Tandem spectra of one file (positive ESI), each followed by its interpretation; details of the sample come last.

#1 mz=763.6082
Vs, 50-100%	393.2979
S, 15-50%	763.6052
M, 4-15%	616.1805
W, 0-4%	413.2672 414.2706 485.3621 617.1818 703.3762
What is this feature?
Tentatively Di(2-ethylhexyl) adipate, CCCCC(CC)COC(=O)CCCCC(=O)OCC(CC)CCCC (C22H42O4, [2M+Na]+). Likely class: Fatty Acyls. Another ion of the same compound would help confirm this. Retention time: 4.3 min.

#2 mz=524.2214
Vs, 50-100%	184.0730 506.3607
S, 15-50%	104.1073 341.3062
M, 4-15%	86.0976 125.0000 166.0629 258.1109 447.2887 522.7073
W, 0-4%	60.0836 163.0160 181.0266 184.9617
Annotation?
By mass alone: 104.1073 C5H14NO+, 86.0976 C5H12N+. Formula: undetermined. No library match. Retention time: 2.4 min.

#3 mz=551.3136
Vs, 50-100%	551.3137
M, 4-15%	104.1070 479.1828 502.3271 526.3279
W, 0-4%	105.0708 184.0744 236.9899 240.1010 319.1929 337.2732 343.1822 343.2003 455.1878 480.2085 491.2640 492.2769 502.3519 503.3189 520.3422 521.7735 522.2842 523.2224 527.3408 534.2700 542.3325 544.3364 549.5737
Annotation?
Best ion formula, uncertain: C30H48O7P+. Another ion of the same compound would help confirm this. Retention time: 1.3 min.

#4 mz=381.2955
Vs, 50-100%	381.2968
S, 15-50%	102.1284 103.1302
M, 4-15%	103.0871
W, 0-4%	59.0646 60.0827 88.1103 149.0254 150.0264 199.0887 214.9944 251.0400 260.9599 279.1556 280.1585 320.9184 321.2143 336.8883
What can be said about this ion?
Best ion formula, uncertain: C21H42NaO4+. Another ion of the same compound would help confirm this. Retention time: 3.8 min.

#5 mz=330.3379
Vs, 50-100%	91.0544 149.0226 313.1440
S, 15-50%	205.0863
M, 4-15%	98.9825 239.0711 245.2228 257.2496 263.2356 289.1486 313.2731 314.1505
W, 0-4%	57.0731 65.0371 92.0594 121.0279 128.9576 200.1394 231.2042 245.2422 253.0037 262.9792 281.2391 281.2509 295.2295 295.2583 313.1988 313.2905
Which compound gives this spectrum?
Best ion formula, uncertain: C20H44NO2+. Much of the strong signal is not assigned to this ion. Retention time: 4.3 min.

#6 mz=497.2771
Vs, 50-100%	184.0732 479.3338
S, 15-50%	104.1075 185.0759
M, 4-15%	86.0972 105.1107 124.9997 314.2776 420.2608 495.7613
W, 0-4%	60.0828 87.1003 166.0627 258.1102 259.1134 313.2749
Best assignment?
By mass alone: 104.1075 C5H14NO+, 86.0972 C5H12N+. Formula: undetermined. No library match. Retention time: 1.7 min.

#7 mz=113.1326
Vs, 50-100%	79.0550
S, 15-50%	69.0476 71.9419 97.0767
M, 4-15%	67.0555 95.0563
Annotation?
Best ion formula, uncertain: C8H17+. Much of the strong signal is not assigned to this ion. Retention time: 3.6 min.

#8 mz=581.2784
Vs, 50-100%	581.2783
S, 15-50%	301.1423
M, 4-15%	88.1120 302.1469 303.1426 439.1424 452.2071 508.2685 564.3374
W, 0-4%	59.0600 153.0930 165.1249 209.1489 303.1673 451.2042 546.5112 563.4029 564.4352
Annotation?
By mass alone: 88.1120 C5H14N+, 59.0600 C2H7N2+. Formula: undetermined. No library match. Retention time: 5.4 min.

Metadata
Organism: Mus musculus
Treatment: high-fat diet plus streptozotocin
Material: plasma
Time: 16 weeks of age
Strain: C57BL/6
Study: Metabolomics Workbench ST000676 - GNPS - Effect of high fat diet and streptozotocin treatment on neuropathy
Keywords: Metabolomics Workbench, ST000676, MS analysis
